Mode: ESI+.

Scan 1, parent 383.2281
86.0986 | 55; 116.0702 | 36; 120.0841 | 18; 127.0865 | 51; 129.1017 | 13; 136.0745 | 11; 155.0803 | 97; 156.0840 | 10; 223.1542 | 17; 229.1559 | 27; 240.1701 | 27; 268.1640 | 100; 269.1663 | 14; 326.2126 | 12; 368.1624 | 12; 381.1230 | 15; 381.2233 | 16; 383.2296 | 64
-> Fragment formulas: 268.1640 C13H22N3O3+, 155.0803 C7H11N2O2+, 127.0865 C6H11N2O+. Best ion formula, uncertain: C18H31N4O5+. Elutes at 151 s.
Ranked candidates for C18H30N4O5 [M+H]+: CCC(C)C(NC(=O)C1CCCN1C(=O)CN)C(=O)N1CCCC1C(=O)O, p=0.21 | CC(C)CC(NC(=O)C1CCCN1C(=O)CN)C(=O)N1CCCC1C(=O)O (in silico), p=0.03 | other, p=0.76

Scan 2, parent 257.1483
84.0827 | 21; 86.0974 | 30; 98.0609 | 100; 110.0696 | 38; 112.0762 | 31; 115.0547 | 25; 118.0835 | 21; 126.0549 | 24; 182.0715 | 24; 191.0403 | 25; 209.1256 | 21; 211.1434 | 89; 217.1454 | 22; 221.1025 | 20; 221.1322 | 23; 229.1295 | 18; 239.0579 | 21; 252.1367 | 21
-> Mass differences fit CH2O2 to 211.1434. Low-mass fragments fit 86.0974 C5H12N+. No confident formula. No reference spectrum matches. Elutes at 143 s.

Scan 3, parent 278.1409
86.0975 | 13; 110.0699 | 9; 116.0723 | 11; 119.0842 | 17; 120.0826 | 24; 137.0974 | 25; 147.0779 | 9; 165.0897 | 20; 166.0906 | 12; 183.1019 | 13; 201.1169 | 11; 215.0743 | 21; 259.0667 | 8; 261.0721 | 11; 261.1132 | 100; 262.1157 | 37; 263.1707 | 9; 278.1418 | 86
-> Mass differences fit NH3 to 261.1132. Tentatively dapi, N=C(N)c1ccc(-c2cc3ccc(C(=N)N)cc3[nH]2)cc1 (C16H15N5, [M+H]+). Elutes at 150 s.

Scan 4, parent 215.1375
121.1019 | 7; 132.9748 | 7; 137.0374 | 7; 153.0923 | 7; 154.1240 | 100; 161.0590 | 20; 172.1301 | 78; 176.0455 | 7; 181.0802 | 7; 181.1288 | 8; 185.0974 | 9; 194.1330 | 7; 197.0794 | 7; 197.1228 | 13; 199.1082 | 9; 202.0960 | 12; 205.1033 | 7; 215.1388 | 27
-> The ion is C10H19N2O3+. This scan alone may not settle the call. Elutes at 149 s.

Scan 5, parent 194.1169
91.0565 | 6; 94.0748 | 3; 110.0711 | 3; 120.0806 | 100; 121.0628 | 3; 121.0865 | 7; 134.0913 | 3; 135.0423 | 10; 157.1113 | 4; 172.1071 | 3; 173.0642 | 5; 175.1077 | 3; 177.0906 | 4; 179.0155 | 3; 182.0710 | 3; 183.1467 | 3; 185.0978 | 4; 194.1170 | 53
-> Mass differences fit C3H9N to 135.0423. Likely formula C11H15NO2 ([M+H]+, ion C11H16NO2+). This scan alone may not settle the call. Elutes at 141 s.
Ranked candidates for C11H15NO2 [M+H]+: Ethyl L-phenylalanate, CCOC(=O)C(N)Cc1ccccc1, p=0.16 | other, p=0.84

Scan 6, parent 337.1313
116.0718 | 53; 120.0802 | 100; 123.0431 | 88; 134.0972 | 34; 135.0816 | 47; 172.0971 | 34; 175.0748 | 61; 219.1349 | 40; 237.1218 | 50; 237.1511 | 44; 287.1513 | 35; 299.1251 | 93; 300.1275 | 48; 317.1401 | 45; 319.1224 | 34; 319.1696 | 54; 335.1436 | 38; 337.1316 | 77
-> Mass differences fit H2O to 319.1224. Low-mass fragments fit 116.0718 C5H10NO2+. Ranked ion formulas (unconfirmed): C17H22ClN2O3+ (score 0.14, explains 68%). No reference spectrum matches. Elutes at 137 s.

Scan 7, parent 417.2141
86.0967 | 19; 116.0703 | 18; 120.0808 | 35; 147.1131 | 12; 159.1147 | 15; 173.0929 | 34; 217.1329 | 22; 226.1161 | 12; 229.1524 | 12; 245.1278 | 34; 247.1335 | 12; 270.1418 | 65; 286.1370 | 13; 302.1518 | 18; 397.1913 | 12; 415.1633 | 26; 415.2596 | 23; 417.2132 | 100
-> Tentatively NC(Cc1ccccc1)C(=O)N1CCCC1C(=O)NCC(=O)N1CCCC1C(=O)O or a related isomer (C21H28N4O5, [M+H]+). This scan alone may not settle the call. Elutes at 139 s.
Ranked candidates for C21H28N4O5 [M+H]+: NC(Cc1ccccc1)C(=O)N1CCCC1C(=O)NCC(=O)N1CCCC1C(=O)O, p=0.65 | other, p=0.35

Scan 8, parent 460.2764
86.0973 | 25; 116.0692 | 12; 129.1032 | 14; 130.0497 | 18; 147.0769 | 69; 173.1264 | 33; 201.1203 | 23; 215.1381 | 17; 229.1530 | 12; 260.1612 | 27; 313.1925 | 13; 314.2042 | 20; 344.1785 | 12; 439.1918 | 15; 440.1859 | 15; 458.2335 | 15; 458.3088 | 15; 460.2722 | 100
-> Likely formula C20H37N5O7 ([M+H]+, ion C20H38N5O7+). This scan alone may not settle the call. Elutes at 139 s.

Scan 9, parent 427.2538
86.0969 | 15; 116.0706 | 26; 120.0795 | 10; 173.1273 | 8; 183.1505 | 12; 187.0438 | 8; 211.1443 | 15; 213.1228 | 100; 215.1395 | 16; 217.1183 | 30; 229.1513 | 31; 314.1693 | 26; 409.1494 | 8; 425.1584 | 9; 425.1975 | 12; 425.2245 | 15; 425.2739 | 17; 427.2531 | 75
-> Low-mass fragments fit 116.0706 C5H10NO2+, 86.0969 C5H12N+. No confident formula. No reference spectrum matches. Elutes at 143 s.

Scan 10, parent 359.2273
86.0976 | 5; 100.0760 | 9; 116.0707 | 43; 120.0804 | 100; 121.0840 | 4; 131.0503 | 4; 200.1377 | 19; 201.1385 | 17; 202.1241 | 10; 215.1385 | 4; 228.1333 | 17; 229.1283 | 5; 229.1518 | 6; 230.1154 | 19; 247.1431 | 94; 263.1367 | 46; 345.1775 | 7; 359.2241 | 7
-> Main product ions: 247.1431 C14H19N2O2+, 120.0804 C8H10N+. Best ion formula, uncertain: C16H31N4O5+. Elutes at 148 s.

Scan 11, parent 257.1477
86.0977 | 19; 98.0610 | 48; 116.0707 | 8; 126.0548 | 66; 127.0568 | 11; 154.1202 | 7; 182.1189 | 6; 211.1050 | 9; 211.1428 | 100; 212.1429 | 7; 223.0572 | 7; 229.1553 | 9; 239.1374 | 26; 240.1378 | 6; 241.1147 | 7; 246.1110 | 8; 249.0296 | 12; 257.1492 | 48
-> Mass differences fit H2O to 239.1374, CH2O2 to 211.1428. Assigned ions: 211.1428 C11H19N2O2+, 126.0548 C6H8NO2+. Likely formula C12H20N2O4 ([M+H]+, ion C12H21N2O4+). Class: Carboxylic acids and derivatives. Elutes at 145 s.
Ranked candidates for C12H20N2O4 [M+H]+: CCC(C)C(NC(=O)C1CCCN1C=O)C(=O)O (in silico), p=0.09 | CCC(C)C(NC(=O)CN1CCCC1=O)C(=O)O, p=0.07 | CCC(C)C(NC(=O)C1CCC(=O)N1C)C(=O)O, p=0.05 | CC(C)CC(NC(=O)C1CCCN1C=O)C(=O)O (in silico), p=0.03 | other, p=0.76

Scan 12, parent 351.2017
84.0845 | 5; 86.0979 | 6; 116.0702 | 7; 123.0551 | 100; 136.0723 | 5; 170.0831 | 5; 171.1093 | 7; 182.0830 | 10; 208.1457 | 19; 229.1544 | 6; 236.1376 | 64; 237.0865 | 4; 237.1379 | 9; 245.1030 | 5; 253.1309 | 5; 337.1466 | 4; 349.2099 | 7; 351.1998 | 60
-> Peaks explained: 236.1376 C12H18N3O2+, 123.0551 C6H7N2O+. Likely formula C17H26N4O4 ([M+H]+, ion C17H27N4O4+). Elutes at 138 s.

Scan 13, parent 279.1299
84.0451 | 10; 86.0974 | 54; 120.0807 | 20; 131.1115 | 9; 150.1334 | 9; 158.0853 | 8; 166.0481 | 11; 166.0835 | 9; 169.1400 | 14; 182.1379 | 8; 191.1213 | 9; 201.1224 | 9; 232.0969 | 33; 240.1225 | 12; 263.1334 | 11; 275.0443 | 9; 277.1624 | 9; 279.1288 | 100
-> The ion is C12H20N2NaO4+. Another ion of the same compound would help confirm this. Elutes at 144 s.

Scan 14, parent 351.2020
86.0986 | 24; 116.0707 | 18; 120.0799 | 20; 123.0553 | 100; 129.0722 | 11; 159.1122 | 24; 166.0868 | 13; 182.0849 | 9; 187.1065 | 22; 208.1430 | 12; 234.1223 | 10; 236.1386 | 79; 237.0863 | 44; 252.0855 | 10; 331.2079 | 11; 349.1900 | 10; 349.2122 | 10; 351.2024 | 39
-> Likely formula C17H26N4O4 ([M+H]+, ion C17H27N4O4+). This scan alone may not settle the call. Elutes at 140 s.

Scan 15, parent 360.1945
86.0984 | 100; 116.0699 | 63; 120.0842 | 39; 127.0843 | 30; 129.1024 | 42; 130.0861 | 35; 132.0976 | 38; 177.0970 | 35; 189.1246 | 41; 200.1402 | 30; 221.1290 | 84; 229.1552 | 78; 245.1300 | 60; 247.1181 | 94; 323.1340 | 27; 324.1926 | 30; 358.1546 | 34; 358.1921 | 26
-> Best ion formula, uncertain: C19H26N3O4+. This scan alone may not settle the call. Elutes at 142 s.
Ranked candidates for C19H25N3O4 [M+H]+: Pro-Phe-Pro, O=C(NC(Cc1ccccc1)C(=O)N1CCCC1C(=O)O)C1CCCN1, p=0.24 | other, p=0.76

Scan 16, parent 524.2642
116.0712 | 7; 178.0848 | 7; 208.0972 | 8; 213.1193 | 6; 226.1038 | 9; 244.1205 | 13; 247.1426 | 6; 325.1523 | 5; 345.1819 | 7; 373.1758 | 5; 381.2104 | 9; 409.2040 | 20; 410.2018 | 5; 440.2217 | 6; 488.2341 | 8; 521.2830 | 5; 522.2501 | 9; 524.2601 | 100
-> Low-mass fragments fit 116.0712 C5H10NO2+. No confident formula. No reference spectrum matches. Elutes at 147 s.

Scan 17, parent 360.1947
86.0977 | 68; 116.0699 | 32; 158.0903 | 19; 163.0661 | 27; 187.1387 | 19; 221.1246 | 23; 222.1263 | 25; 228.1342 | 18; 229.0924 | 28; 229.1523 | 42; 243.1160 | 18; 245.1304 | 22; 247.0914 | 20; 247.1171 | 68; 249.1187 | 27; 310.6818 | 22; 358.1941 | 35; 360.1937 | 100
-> Best ion formula, uncertain: C19H26N3O4+. This scan alone may not settle the call. Elutes at 141 s.
Ranked candidates for C19H25N3O4 [M+H]+: Pro-Phe-Pro, O=C(NC(Cc1ccccc1)C(=O)N1CCCC1C(=O)O)C1CCCN1, p=0.28 | other, p=0.72

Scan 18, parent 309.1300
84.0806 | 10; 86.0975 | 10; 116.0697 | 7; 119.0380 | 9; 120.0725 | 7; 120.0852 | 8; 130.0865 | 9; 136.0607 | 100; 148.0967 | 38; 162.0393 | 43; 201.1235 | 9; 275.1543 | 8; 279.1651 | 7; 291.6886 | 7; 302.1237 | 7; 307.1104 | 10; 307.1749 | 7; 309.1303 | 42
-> Main product ions: 162.0393 C6H4N5O+, 148.0967 C6H14NO3+, 86.0975 C5H12N+, 84.0806 C5H10N+. Best ion formula, uncertain: C12H17N6O4+. Elutes at 140 s.

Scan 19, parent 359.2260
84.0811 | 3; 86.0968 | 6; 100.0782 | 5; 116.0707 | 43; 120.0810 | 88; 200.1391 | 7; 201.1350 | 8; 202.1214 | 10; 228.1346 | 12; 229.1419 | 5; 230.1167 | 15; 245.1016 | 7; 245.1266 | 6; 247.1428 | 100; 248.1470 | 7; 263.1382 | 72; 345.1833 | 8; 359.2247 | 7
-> Peaks explained: 263.1382 C14H19N2O3+, 247.1428 C14H19N2O2+, 230.1167 C14H16NO2+, 228.1346 C10H18N3O3+, 120.0810 C8H10N+, 116.0707 C5H10NO2+. Best ion formula, uncertain: C16H31N4O5+. Elutes at 151 s.

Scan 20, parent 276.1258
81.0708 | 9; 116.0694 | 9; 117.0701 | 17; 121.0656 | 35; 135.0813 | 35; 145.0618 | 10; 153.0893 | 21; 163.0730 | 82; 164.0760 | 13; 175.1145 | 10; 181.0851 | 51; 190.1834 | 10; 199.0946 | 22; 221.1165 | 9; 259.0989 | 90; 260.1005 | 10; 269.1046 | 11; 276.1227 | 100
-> Mass differences fit NH3 to 259.0989. Peaks explained: 259.0989 C12H19O4S+, 181.0851 C10H13O3+. Best ion formula, uncertain: C12H22NO4S+. Elutes at 136 s.

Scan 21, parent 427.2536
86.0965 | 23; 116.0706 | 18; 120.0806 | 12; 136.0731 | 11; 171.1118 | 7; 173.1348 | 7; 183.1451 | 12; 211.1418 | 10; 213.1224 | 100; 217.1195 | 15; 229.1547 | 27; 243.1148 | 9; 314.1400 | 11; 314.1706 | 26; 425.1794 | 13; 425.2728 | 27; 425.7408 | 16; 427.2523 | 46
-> Low-mass fragments fit 116.0706 C5H10NO2+, 86.0965 C5H12N+. No confident formula. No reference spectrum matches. Elutes at 145 s.

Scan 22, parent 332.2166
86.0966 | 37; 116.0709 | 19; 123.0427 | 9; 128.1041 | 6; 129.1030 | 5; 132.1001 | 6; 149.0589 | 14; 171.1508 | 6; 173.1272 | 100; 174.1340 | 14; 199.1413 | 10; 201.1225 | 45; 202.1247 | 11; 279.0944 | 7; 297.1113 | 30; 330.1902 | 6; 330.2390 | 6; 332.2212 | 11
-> Tentatively Ser-Ile-Ile, CCC(C)C(NC(=O)C(NC(=O)C(N)CO)C(C)CC)C(=O)O or a related isomer (C15H29N3O5, [M+H]+). Class: Carboxylic acids and derivatives. Elutes at 148 s.
Ranked candidates for C15H29N3O5 [M+H]+: Ser-Ile-Ile, CCC(C)C(NC(=O)C(NC(=O)C(N)CO)C(C)CC)C(=O)O, p=0.08 | Ser-Leu-Leu, CC(C)CC(NC(=O)C(CC(C)C)NC(=O)C(N)CO)C(=O)O, p=0.04 | Ser-Ile-Leu, CCC(C)C(NC(=O)C(N)CO)C(=O)NC(CC(C)C)C(=O)O, p=0.03 | other, p=0.85

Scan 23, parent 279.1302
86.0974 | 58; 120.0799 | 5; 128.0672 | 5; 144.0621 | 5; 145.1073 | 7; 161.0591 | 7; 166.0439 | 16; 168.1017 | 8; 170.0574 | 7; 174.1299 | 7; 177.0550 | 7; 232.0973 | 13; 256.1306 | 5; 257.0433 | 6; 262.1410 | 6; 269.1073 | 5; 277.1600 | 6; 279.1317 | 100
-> Likely formula C12H20N2O4 ([M+Na]+, ion C12H20N2NaO4+). Class: Carboxylic acids and derivatives. Another ion of the same compound would help confirm this. Elutes at 145 s.

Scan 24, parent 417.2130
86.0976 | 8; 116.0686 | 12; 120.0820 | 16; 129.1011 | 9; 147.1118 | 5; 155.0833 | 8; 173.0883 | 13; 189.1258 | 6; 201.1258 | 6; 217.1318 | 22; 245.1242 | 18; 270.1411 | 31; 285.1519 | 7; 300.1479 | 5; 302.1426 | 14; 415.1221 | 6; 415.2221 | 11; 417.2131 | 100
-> Fragment formulas: 285.1519 C12H21N4O4+, 245.1242 C9H17N4O4+, 217.1318 C13H17N2O+, 129.1011 C6H13N2O+, 120.0820 C8H10N+, 86.0976 C5H12N+. Best ion formula, uncertain: C21H29N4O5+. Elutes at 138 s.
Ranked candidates for C21H28N4O5 [M+H]+: NC(Cc1ccccc1)C(=O)N1CCCC1C(=O)NCC(=O)N1CCCC1C(=O)O, p=0.31 | O=C(O)CNC(=O)C1CCCN1C(=O)C(Cc1ccccc1)NC(=O)C1CCCN1, p=0.08 | other, p=0.61

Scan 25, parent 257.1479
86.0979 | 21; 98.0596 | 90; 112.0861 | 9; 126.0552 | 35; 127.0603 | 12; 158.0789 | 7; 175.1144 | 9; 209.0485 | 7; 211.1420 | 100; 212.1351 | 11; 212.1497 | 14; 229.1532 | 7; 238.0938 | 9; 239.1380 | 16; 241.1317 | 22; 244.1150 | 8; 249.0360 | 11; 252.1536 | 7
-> Mass differences fit H2O to 239.1380, CH2O2 to 211.1420. Main product ions: 211.1420 C11H19N2O2+, 126.0552 C6H8NO2+, 98.0596 C5H8NO+. Likely formula C12H20N2O4 ([M+H]+, ion C12H21N2O4+). Class: Carboxylic acids and derivatives. Elutes at 146 s.
Ranked candidates for C12H20N2O4 [M+H]+: CCC(C)C(NC(=O)C1CCCN1C=O)C(=O)O (in silico), p=0.09 | CCC(C)C(NC(=O)CN1CCCC1=O)C(=O)O, p=0.07 | CCC(C)C(NC(=O)C1CCC(=O)N1C)C(=O)O, p=0.05 | CC(C)CC(NC(=O)C1CCCN1C=O)C(=O)O (in silico), p=0.03 | other, p=0.76

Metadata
Organism: Mus musculus
MS platform: maXis
Preparation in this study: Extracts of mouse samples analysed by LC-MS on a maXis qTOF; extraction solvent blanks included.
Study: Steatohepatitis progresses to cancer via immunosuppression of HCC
Keywords: HCC, NAFLD, NASH
